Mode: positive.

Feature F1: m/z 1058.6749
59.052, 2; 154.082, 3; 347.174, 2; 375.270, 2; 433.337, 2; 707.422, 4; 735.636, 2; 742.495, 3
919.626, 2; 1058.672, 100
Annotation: Ion C53H93N7NaO13+, likely [M+Na]+ of C53H93N7O13; structure open. A better scan would help confirm this. Estimated probability 0.75. Retention 3.0 min.

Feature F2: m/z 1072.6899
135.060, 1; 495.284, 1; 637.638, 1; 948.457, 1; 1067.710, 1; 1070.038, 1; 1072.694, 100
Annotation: Best ion formula, uncertain: C54H95N7NaO13+. A better scan would help confirm this. Retention 2.9 min.

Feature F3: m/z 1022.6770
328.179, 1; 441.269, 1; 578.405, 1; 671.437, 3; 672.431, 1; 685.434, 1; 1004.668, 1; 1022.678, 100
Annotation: Best ion formula, uncertain: C52H92N7O13+. Estimated probability 0.73. Retention 2.8 min.
Fragment ions: 1004.668 C52H90N7O12+ (loss of H2O) | 1022.678 precursor

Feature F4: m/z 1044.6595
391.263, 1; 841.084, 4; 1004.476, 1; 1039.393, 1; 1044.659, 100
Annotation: Best ion formula, uncertain: C52H91N7NaO13+. A better scan would help confirm this. Retention 2.9 min.

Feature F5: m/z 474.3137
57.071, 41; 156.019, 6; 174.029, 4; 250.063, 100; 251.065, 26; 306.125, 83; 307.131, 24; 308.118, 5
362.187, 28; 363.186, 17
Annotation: Ion C28H45NO3P+, likely [M+H]+ of C28H44NO3P; structure open. Class: Benzene and substituted derivatives. Estimated probability 0.76. Retention 2.9 min.
Candidates for C28H44NO3P [M+H]+, with the chance of each: CC(C)(C)c1ccc(OP(N)(=O)Oc2ccc(C(C)(C)C)cc2C(C)(C)C)c(C(C)(C)C)c1 (in silico) 0.18 | not listed 0.82
Fragment ions: 57.071 C4H9+ | 174.029 C6H9NO3P+ | 306.125 C16H21NO3P+ (loss of C12H24) | 362.187 C20H29NO3P+ (loss of C8H16)

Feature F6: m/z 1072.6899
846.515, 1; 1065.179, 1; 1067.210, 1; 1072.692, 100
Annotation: Best ion formula, uncertain: C54H95N7NaO13+. A better scan would help confirm this. Retention 2.9 min.

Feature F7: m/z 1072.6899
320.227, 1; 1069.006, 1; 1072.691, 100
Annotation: Tentatively Surfactin D, CC(C)CCCCCCCCCCC1CC(=O)NC(CCC(=O)O)C(=O)NC(CC(C)C)C(=O)NC(CC(C)C)C(=O)NC(C(C)C)C(=O)NC(CC(=O)O)C(=O)NC(CC(C)C)C(=O)NC(CC(C)C)C(=O)O1 or a related isomer (C54H95N7O13, [M+Na]+). A better scan would help confirm this. Estimated probability 0.69. Retention 2.9 min.
Candidates for C54H95N7O13 [M+Na]+, with the chance of each: Surfactin D, CC(C)CCCCCCCCCCC1CC(=O)NC(CCC(=O)O)C(=O)NC(CC(C)C)C(=O)NC(CC(C)C)C(=O)NC(C(C)C)C(=O)NC(CC(=O)O)C(=O)NC(CC(C)C)C(=O)NC(CC(C)C)C(=O)O1 0.13 | not listed 0.87

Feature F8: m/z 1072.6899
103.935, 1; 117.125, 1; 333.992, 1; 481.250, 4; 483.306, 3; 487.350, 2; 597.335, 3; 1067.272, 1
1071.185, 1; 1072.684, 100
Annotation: Tentatively Surfactin D, CC(C)CCCCCCCCCCC1CC(=O)NC(CCC(=O)O)C(=O)NC(CC(C)C)C(=O)NC(CC(C)C)C(=O)NC(C(C)C)C(=O)NC(CC(=O)O)C(=O)NC(CC(C)C)C(=O)NC(CC(C)C)C(=O)O1 or a related isomer (C54H95N7O13, [M+Na]+). A better scan would help confirm this. Estimated probability 0.69. Retention 3.0 min.
Candidates for C54H95N7O13 [M+Na]+, with the chance of each: Surfactin D, CC(C)CCCCCCCCCCC1CC(=O)NC(CCC(=O)O)C(=O)NC(CC(C)C)C(=O)NC(CC(C)C)C(=O)NC(C(C)C)C(=O)NC(CC(=O)O)C(=O)NC(CC(C)C)C(=O)NC(CC(C)C)C(=O)O1 0.13 | not listed 0.87

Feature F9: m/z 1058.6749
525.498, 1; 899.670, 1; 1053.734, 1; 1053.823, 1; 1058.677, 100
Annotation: Best ion formula, uncertain: C53H93N7NaO13+. A better scan would help confirm this. Retention 2.9 min.

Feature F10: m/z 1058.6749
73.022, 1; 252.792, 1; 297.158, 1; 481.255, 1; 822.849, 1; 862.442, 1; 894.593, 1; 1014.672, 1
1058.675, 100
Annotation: Best ion formula, uncertain: C53H93N7NaO13+. Class: Peptidomimetics. A better scan would help confirm this. Estimated probability 0.73. Retention 3.0 min.
Fragment ions: 862.442 C39H65N7NaO13+ (loss of C14H28) | 1058.675 precursor

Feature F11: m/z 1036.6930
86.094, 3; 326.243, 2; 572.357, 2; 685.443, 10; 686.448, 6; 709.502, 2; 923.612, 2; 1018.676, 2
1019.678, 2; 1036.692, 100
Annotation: Tentatively CCCCCCCCCCCCCC1CC(=O)NC(CCC(=O)O)C(=O)NC(C(C)C)C(=O)NC(CC(C)C)C(=O)NC(C(C)C)C(=O)NC(CC(=O)O)C(=O)NC(CC(C)C)C(=O)NC(CC(C)C)C(=O)O1 or a related isomer (C53H93N7O13, [M+H]+). Class: Peptidomimetics. Estimated probability 0.52. Retention 2.9 min.
Fragment ions: 326.243 C17H32N3O3+ | 1018.676 C53H92N7O12+ (loss of H2O) | 1036.692 precursor

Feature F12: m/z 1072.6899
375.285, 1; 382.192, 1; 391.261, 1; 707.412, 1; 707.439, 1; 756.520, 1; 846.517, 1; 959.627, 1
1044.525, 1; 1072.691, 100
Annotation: Tentatively Surfactin D, CC(C)CCCCCCCCCCC1CC(=O)NC(CCC(=O)O)C(=O)NC(CC(C)C)C(=O)NC(CC(C)C)C(=O)NC(C(C)C)C(=O)NC(CC(=O)O)C(=O)NC(CC(C)C)C(=O)NC(CC(C)C)C(=O)O1 or a related isomer (C54H95N7O13, [M+Na]+). A better scan would help confirm this. Estimated probability 0.69. Retention 2.9 min.
Candidates for C54H95N7O13 [M+Na]+, with the chance of each: Surfactin D, CC(C)CCCCCCCCCCC1CC(=O)NC(CCC(=O)O)C(=O)NC(CC(C)C)C(=O)NC(CC(C)C)C(=O)NC(C(C)C)C(=O)NC(CC(=O)O)C(=O)NC(CC(C)C)C(=O)NC(CC(C)C)C(=O)O1 0.13 | not listed 0.87

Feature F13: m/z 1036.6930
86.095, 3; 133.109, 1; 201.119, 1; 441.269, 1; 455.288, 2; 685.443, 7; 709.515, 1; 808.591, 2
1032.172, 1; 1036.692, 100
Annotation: Tentatively CCCCCCCCCCCCCC1CC(=O)NC(CCC(=O)O)C(=O)NC(C(C)C)C(=O)NC(CC(C)C)C(=O)NC(C(C)C)C(=O)NC(CC(=O)O)C(=O)NC(CC(C)C)C(=O)NC(CC(C)C)C(=O)O1 or a related isomer (C53H93N7O13, [M+H]+). Class: Peptidomimetics. A better scan would help confirm this. Estimated probability 0.51. Retention 2.9 min.
Fragment ions: 86.095 C5H12N+ | 133.109 C4H13N4O+ | 1036.692 precursor

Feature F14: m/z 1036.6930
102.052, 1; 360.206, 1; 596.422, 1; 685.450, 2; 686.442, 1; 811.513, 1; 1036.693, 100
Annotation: Best ion formula, uncertain: C53H94N7O13+. Estimated probability 0.69. Retention 2.8 min.
Candidates for C53H93N7O13 [M+H]+, with the chance of each: Surfactin C, CC(C)CCCCCCCCCC1CC(O)=NC(CCC(=O)O)C(O)=NC(CC(C)C)C(O)=NC(CC(C)C)C(O)=NC(C(C)C)C(O)=NC(CC(=O)O)C(O)=NC(CC(C)C)C(O)=NC(CC(C)C)C(=O)O1 0.30 | not listed 0.70

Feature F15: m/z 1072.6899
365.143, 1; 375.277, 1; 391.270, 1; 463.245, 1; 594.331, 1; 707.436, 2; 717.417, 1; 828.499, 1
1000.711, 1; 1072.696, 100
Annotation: Tentatively Surfactin D, CC(C)CCCCCCCCCCC1CC(=O)NC(CCC(=O)O)C(=O)NC(CC(C)C)C(=O)NC(CC(C)C)C(=O)NC(C(C)C)C(=O)NC(CC(=O)O)C(=O)NC(CC(C)C)C(=O)NC(CC(C)C)C(=O)O1 or a related isomer (C54H95N7O13, [M+Na]+). A better scan would help confirm this. Estimated probability 0.67. Retention 2.9 min.
Candidates for C54H95N7O13 [M+Na]+, with the chance of each: Surfactin D, CC(C)CCCCCCCCCCC1CC(=O)NC(CCC(=O)O)C(=O)NC(CC(C)C)C(=O)NC(CC(C)C)C(=O)NC(C(C)C)C(=O)NC(CC(=O)O)C(=O)NC(CC(C)C)C(=O)NC(CC(C)C)C(=O)O1 0.25 | CCCC1NC(=O)C(CCC(=O)O)NC(=O)CC(CCCCCCCCCCCC(C)C)OC(=O)C(C(C)C)NC(=O)C(CC(C)C)NC(=O)C(CC(=O)O)NC(=O)C(CC(C)C)NC(=O)C(CC(C)C)NC1=O 0.03 | CCCCCCCCCCCCCC1CC(=O)NC(CCC(=O)O)C(=O)NC(CC(C)C)C(=O)NC(CC(C)C)C(=O)NC(CC(C)C)C(=O)NC(CC(=O)O)C(=O)NC(CC(C)C)C(=O)NC(C(C)C)C(=O)O1 0.03 | not listed 0.69

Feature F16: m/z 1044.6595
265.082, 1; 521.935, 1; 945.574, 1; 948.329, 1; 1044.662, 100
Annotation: Tentatively Surfactin B, CC(C)CCCCCCCCC1CC(=O)NC(CCC(=O)O)C(=O)NC(CC(C)C)C(=O)NC(CC(C)C)C(=O)NC(C(C)C)C(=O)NC(CC(=O)O)C(=O)NC(CC(C)C)C(=O)NC(CC(C)C)C(=O)O1 or a related isomer (C52H91N7O13, [M+Na]+). A better scan would help confirm this. Estimated probability 0.69. Retention 2.9 min.
Candidates for C52H91N7O13 [M+Na]+, with the chance of each: Surfactin B, CC(C)CCCCCCCCC1CC(=O)NC(CCC(=O)O)C(=O)NC(CC(C)C)C(=O)NC(CC(C)C)C(=O)NC(C(C)C)C(=O)NC(CC(=O)O)C(=O)NC(CC(C)C)C(=O)NC(CC(C)C)C(=O)O1 0.13 | Surfactin, CCCCCCCCCCCC1CC(=O)NC(CCC(=O)O)C(=O)NC(CC(C)C)C(=O)NC(CC(C)C)C(=O)NC(C(C)C)C(=O)NC(CC(=O)O)C(=O)NC(CC(C)C)C(=O)NC(CC(C)C)C(=O)O1 0.04 | not listed 0.83

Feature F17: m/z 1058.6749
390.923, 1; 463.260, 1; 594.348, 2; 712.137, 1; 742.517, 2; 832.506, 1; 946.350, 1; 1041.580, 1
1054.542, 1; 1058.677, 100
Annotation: Tentatively Surfactin C, CC(C)CCCCCCCCCC1CC(O)=NC(CCC(=O)O)C(O)=NC(CC(C)C)C(O)=NC(CC(C)C)C(O)=NC(C(C)C)C(O)=NC(CC(=O)O)C(O)=NC(CC(C)C)C(O)=NC(CC(C)C)C(=O)O1 or a related isomer (C53H93N7O13, [M+Na]+). Class: Peptidomimetics. Estimated probability 0.60. Retention 2.9 min.
Candidates for C53H93N7O13 [M+Na]+, with the chance of each: Surfactin C, CC(C)CCCCCCCCCC1CC(O)=NC(CCC(=O)O)C(O)=NC(CC(C)C)C(O)=NC(CC(C)C)C(O)=NC(C(C)C)C(O)=NC(CC(=O)O)C(O)=NC(CC(C)C)C(O)=NC(CC(C)C)C(=O)O1 0.39 | not listed 0.61

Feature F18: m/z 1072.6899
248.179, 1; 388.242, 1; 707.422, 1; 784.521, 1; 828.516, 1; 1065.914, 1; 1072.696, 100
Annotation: Best ion formula, uncertain: C54H95N7NaO13+. A better scan would help confirm this. Estimated probability 0.72. Retention 2.9 min.
Candidates for C54H95N7O13 [M+Na]+, with the chance of each: CCCCCCCCCCCCCCCC1CC(O)=NC(CCC(=O)O)C(O)=NC(CC(C)C)C(O)=NC(CC(C)C)C(O)=NC(C)C(O)=NC(CC(=O)O)C(O)=NC(CC(C)C)C(O)=NC(CC(C)C)C(=O)O1 0.16 | Surfactin D, CC(C)CCCCCCCCCCC1CC(=O)NC(CCC(=O)O)C(=O)NC(CC(C)C)C(=O)NC(CC(C)C)C(=O)NC(C(C)C)C(=O)NC(CC(=O)O)C(=O)NC(CC(C)C)C(=O)NC(CC(C)C)C(=O)O1 0.04 | not listed 0.80

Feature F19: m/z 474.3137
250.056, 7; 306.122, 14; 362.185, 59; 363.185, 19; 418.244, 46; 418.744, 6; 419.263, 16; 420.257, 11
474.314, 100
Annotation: Best ion formula, uncertain: C28H45NO3P+. A better scan would help confirm this. Retention 3.0 min.

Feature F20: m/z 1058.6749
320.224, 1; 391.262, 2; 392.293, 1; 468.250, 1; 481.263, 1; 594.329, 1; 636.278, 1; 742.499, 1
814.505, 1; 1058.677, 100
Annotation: Best ion formula, uncertain: C53H93N7NaO13+. Class: Peptidomimetics. Estimated probability 0.60. Retention 2.9 min.

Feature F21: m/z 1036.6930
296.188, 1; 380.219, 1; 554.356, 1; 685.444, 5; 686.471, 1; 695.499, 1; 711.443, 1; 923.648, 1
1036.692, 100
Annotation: Best ion formula, uncertain: C53H94N7O13+. Estimated probability 0.56. Retention 2.9 min.
Candidates for C53H93N7O13 [M+H]+, with the chance of each: Surfactin C, CC(C)CCCCCCCCCC1CC(O)=NC(CCC(=O)O)C(O)=NC(CC(C)C)C(O)=NC(CC(C)C)C(O)=NC(C(C)C)C(O)=NC(CC(=O)O)C(O)=NC(CC(C)C)C(O)=NC(CC(C)C)C(=O)O1 0.18 | not listed 0.82

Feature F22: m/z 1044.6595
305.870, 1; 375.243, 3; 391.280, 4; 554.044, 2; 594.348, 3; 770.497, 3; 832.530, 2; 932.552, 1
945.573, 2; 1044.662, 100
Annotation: Tentatively Surfactin B, CC(C)CCCCCCCCC1CC(=O)NC(CCC(=O)O)C(=O)NC(CC(C)C)C(=O)NC(CC(C)C)C(=O)NC(C(C)C)C(=O)NC(CC(=O)O)C(=O)NC(CC(C)C)C(=O)NC(CC(C)C)C(=O)O1 or a related isomer (C52H91N7O13, [M+Na]+). A better scan would help confirm this. Estimated probability 0.52. Retention 2.9 min.
Candidates for C52H91N7O13 [M+Na]+, with the chance of each: Surfactin B, CC(C)CCCCCCCCC1CC(=O)NC(CCC(=O)O)C(=O)NC(CC(C)C)C(=O)NC(CC(C)C)C(=O)NC(C(C)C)C(=O)NC(CC(=O)O)C(=O)NC(CC(C)C)C(=O)NC(CC(C)C)C(=O)O1 0.52 | Surfactin, CCCCCCCCCCCC1CC(=O)NC(CCC(=O)O)C(=O)NC(CC(C)C)C(=O)NC(CC(C)C)C(=O)NC(C(C)C)C(=O)NC(CC(=O)O)C(=O)NC(CC(C)C)C(=O)NC(CC(C)C)C(=O)O1 0.07 | not listed 0.41

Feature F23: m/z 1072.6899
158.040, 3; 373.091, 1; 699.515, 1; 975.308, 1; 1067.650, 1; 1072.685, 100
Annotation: Tentatively Surfactin D, CC(C)CCCCCCCCCCC1CC(=O)NC(CCC(=O)O)C(=O)NC(CC(C)C)C(=O)NC(CC(C)C)C(=O)NC(C(C)C)C(=O)NC(CC(=O)O)C(=O)NC(CC(C)C)C(=O)NC(CC(C)C)C(=O)O1 or a related isomer (C54H95N7O13, [M+Na]+). A better scan would help confirm this. Estimated probability 0.68. Retention 3.0 min.
Candidates for C54H95N7O13 [M+Na]+, with the chance of each: Surfactin D, CC(C)CCCCCCCCCCC1CC(=O)NC(CCC(=O)O)C(=O)NC(CC(C)C)C(=O)NC(CC(C)C)C(=O)NC(C(C)C)C(=O)NC(CC(=O)O)C(=O)NC(CC(C)C)C(=O)NC(CC(C)C)C(=O)O1 0.13 | not listed 0.87

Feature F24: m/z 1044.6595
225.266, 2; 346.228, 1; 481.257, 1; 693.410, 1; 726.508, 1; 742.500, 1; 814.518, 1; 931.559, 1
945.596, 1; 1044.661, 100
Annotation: Best ion formula, uncertain: C52H91N7NaO13+. Class: Peptidomimetics. A better scan would help confirm this. Estimated probability 0.83. Retention 2.9 min.

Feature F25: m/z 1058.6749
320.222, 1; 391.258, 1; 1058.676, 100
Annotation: Tentatively Surfactin C, CC(C)CCCCCCCCCC1CC(O)=NC(CCC(=O)O)C(O)=NC(CC(C)C)C(O)=NC(CC(C)C)C(O)=NC(C(C)C)C(O)=NC(CC(=O)O)C(O)=NC(CC(C)C)C(O)=NC(CC(C)C)C(=O)O1 or a related isomer (C53H93N7O13, [M+Na]+). Class: Peptidomimetics. A better scan would help confirm this. Estimated probability 0.59. Retention 2.9 min.
Candidates for C53H93N7O13 [M+Na]+, with the chance of each: Surfactin C, CC(C)CCCCCCCCCC1CC(O)=NC(CCC(=O)O)C(O)=NC(CC(C)C)C(O)=NC(CC(C)C)C(O)=NC(C(C)C)C(O)=NC(CC(=O)O)C(O)=NC(CC(C)C)C(O)=NC(CC(C)C)C(=O)O1 0.59 | CC(C)CCCCCCCCCCC1OC(=O)C(CC(C)C)NC(=O)C(CC(C)C)NC(=O)C(CC(=O)O)NC(=O)C(C(C)C)NC(=O)C(CC(C)C)NC(=O)C(CC(C)C)NC(=O)C(CCC(=O)O)NC1=O 0.03 | not listed 0.38
Fragment ions: 320.222 C19H30NO3+ | 1058.676 precursor

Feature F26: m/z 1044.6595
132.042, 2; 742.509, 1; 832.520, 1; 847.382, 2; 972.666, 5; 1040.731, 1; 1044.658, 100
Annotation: Likely Surfactin B, CC(C)CCCCCCCCC1CC(=O)NC(CCC(=O)O)C(=O)NC(CC(C)C)C(=O)NC(CC(C)C)C(=O)NC(C(C)C)C(=O)NC(CC(=O)O)C(=O)NC(CC(C)C)C(=O)NC(CC(C)C)C(=O)O1 or a close isomer (C52H91N7O13, [M+Na]+). A better scan would help confirm this. Estimated probability 0.70. Retention 2.9 min.
Candidates for C52H91N7O13 [M+Na]+, with the chance of each: Surfactin B, CC(C)CCCCCCCCC1CC(=O)NC(CCC(=O)O)C(=O)NC(CC(C)C)C(=O)NC(CC(C)C)C(=O)NC(C(C)C)C(=O)NC(CC(=O)O)C(=O)NC(CC(C)C)C(=O)NC(CC(C)C)C(=O)O1 0.29 | Surfactin, CCCCCCCCCCCC1CC(=O)NC(CCC(=O)O)C(=O)NC(CC(C)C)C(=O)NC(CC(C)C)C(=O)NC(C(C)C)C(=O)NC(CC(=O)O)C(=O)NC(CC(C)C)C(=O)NC(CC(C)C)C(=O)O1 0.06 | not listed 0.65
Fragment ions: 132.042 C6H7NNaO+ | 1044.658 precursor

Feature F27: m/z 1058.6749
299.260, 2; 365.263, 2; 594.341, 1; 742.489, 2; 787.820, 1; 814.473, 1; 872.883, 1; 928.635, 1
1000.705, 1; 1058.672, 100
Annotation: Ion C53H93N7NaO13+, likely [M+Na]+ of C53H93N7O13; structure open. Class: Peptidomimetics. A better scan would help confirm this. Estimated probability 0.80. Retention 3.0 min.
Candidates for C53H93N7O13 [M+Na]+, with the chance of each: Surfactin C, CC(C)CCCCCCCCCC1CC(O)=NC(CCC(=O)O)C(O)=NC(CC(C)C)C(O)=NC(CC(C)C)C(O)=NC(C(C)C)C(O)=NC(CC(=O)O)C(O)=NC(CC(C)C)C(O)=NC(CC(C)C)C(=O)O1 0.21 | CCCCCCCCCCCCC1CC(=O)NC(CCC(=O)O)C(=O)NC(CC(C)C)C(=O)NC(CC(C)C)C(=O)NC(C(C)C)C(=O)NC(CC(=O)O)C(=O)NC(CC(C)C)C(=O)NC(CC(C)C)C(=O)O1 0.03 | not listed 0.76

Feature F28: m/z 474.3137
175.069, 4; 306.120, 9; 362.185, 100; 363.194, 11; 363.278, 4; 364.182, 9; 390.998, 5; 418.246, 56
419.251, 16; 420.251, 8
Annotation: Best ion formula, uncertain: C28H45NO3P+. Estimated probability 0.53. Retention 3.0 min.
Candidates for C28H44NO3P [M+H]+, with the chance of each: CC(C)(C)c1ccc(OP(N)(=O)Oc2ccc(C(C)(C)C)cc2C(C)(C)C)c(C(C)(C)C)c1 (in silico) 0.13 | not listed 0.87
Fragment ions: 362.185 C20H29NO3P+ (loss of C8H16) | 418.246 C24H37NO3P+ (loss of C4H8)

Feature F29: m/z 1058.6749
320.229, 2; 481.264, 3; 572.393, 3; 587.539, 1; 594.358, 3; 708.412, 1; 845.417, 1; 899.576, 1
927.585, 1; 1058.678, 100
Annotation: Best ion formula, uncertain: C53H93N7NaO13+. Class: Peptidomimetics. Estimated probability 0.60. Retention 2.9 min.
Fragment ions: 845.417 C39H62N6NaO13+ | 1058.678 precursor

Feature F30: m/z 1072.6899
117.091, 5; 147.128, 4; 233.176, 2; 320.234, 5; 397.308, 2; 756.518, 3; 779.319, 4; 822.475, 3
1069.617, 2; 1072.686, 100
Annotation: Tentatively Surfactin D, CC(C)CCCCCCCCCCC1CC(=O)NC(CCC(=O)O)C(=O)NC(CC(C)C)C(=O)NC(CC(C)C)C(=O)NC(C(C)C)C(=O)NC(CC(=O)O)C(=O)NC(CC(C)C)C(=O)NC(CC(C)C)C(=O)O1 or a related isomer (C54H95N7O13, [M+Na]+). A better scan would help confirm this. Estimated probability 0.69. Retention 3.0 min.
Candidates for C54H95N7O13 [M+Na]+, with the chance of each: Surfactin D, CC(C)CCCCCCCCCCC1CC(=O)NC(CCC(=O)O)C(=O)NC(CC(C)C)C(=O)NC(CC(C)C)C(=O)NC(C(C)C)C(=O)NC(CC(=O)O)C(=O)NC(CC(C)C)C(=O)NC(CC(C)C)C(=O)O1 0.13 | not listed 0.87
Fragment ions: 117.091 C6H13O2+ | 233.176 C13H21N4+ | 1072.686 precursor

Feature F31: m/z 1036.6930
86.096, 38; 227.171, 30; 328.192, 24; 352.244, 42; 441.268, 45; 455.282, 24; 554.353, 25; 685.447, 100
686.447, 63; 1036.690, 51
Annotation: Likely Surfactin C, CC(C)CCCCCCCCCC1CC(O)=NC(CCC(=O)O)C(O)=NC(CC(C)C)C(O)=NC(CC(C)C)C(O)=NC(C(C)C)C(O)=NC(CC(=O)O)C(O)=NC(CC(C)C)C(O)=NC(CC(C)C)C(=O)O1 or a close isomer (C53H93N7O13, [M+H]+). Class: Peptidomimetics. Estimated probability 0.77. Retention 2.9 min.
Candidates for C53H93N7O13 [M+H]+, with the chance of each: Surfactin C, CC(C)CCCCCCCCCC1CC(O)=NC(CCC(=O)O)C(O)=NC(CC(C)C)C(O)=NC(CC(C)C)C(O)=NC(C(C)C)C(O)=NC(CC(=O)O)C(O)=NC(CC(C)C)C(O)=NC(CC(C)C)C(=O)O1 0.77 | CC(C)CCCCCCCCCCC1OC(=O)C(CC(C)C)NC(=O)C(CC(C)C)NC(=O)C(CC(=O)O)NC(=O)C(C(C)C)NC(=O)C(CC(C)C)NC(=O)C(CC(C)C)NC(=O)C(CCC(=O)O)NC1=O 0.05 | CCC(C)CCCCCCCCC1CC(O)=NC(CCC(=O)O)C(O)=NC(CC(C)C)C(O)=NC(CC(C)C)C(O)=NC(C(C)C)C(O)=NC(CC(=O)O)C(O)=NC(CC(C)C)C(O)=NC(CC(C)C)C(=O)O1 0.04 | not listed 0.14
Fragment ions: 86.096 C5H12N+ | 1036.690 precursor

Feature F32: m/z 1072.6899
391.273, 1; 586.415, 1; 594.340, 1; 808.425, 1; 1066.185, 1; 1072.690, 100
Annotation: Best ion formula, uncertain: C54H95N7NaO13+. A better scan would help confirm this. Estimated probability 0.72. Retention 2.9 min.

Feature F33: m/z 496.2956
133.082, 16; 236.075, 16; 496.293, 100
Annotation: Ion C28H44NNaO3P+, likely [M+Na]+ of C28H44NO3P; structure open. This ion alone may not settle the call. Estimated probability 0.70. Retention 3.0 min.

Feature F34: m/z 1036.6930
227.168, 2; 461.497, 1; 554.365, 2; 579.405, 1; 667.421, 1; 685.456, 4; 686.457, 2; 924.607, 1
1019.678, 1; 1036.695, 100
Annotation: Likely Surfactin C, CC(C)CCCCCCCCCC1CC(O)=NC(CCC(=O)O)C(O)=NC(CC(C)C)C(O)=NC(CC(C)C)C(O)=NC(C(C)C)C(O)=NC(CC(=O)O)C(O)=NC(CC(C)C)C(O)=NC(CC(C)C)C(=O)O1 or a close isomer (C53H93N7O13, [M+H]+). A better scan would help confirm this. Estimated probability 0.72. Retention 2.9 min.
Candidates for C53H93N7O13 [M+H]+, with the chance of each: Surfactin C, CC(C)CCCCCCCCCC1CC(O)=NC(CCC(=O)O)C(O)=NC(CC(C)C)C(O)=NC(CC(C)C)C(O)=NC(C(C)C)C(O)=NC(CC(=O)O)C(O)=NC(CC(C)C)C(O)=NC(CC(C)C)C(=O)O1 0.72 | CC(C)CCCCCCCCCCC1OC(=O)C(CC(C)C)NC(=O)C(CC(C)C)NC(=O)C(CC(=O)O)NC(=O)C(C(C)C)NC(=O)C(CC(C)C)NC(=O)C(CC(C)C)NC(=O)C(CCC(=O)O)NC1=O 0.04 | CCC(C)CCCCCCCCC1CC(O)=NC(CCC(=O)O)C(O)=NC(CC(C)C)C(O)=NC(CC(C)C)C(O)=NC(C(C)C)C(O)=NC(CC(=O)O)C(O)=NC(CC(C)C)C(O)=NC(CC(C)C)C(=O)O1 0.04 | not listed 0.20

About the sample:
Source: Antarctic bacteria
Acquired on: Agilent QTOF
Study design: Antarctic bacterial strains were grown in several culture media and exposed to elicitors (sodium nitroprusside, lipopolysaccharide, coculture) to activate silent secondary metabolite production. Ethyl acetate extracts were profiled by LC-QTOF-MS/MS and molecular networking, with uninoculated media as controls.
Treatment: untreated control
Medium: ISP2
Dataset: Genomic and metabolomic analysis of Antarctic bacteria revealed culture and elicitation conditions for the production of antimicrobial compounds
